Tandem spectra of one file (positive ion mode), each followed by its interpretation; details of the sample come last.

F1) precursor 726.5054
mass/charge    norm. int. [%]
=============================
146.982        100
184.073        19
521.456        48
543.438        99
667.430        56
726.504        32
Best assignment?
C38H74NNaO8P+; most likely C38H74NO8P as [M+Na]+. No structure assigned. It comes off at 47.6 min.
Peak formulas, by exact mass: m/z 726.504 precursor; m/z 667.430 C35H65NaO8P+ loss of C3H9N; m/z 146.982 C2H5NaO4P+

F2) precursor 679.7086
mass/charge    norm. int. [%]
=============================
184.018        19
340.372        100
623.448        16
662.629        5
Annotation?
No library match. Ranked ion formulas (unconfirmed): C44H91N2O2+ 0.20. It comes off at 48.4 min.

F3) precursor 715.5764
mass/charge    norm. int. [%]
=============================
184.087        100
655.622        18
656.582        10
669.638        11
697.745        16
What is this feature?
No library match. Ranked ion formulas (unconfirmed): C40H80N2O6P+ 0.08. It comes off at 49.7 min.

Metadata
Organism: Homo sapiens
MS platform: LTQ Orbitrap Velos
Study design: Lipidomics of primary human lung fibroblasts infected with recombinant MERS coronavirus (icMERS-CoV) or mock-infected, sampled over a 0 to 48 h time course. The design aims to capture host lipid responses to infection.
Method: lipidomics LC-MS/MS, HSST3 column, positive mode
Material: primary lung fibroblasts
Treatment: icMERS-CoV infection
Time: 48 h
Title: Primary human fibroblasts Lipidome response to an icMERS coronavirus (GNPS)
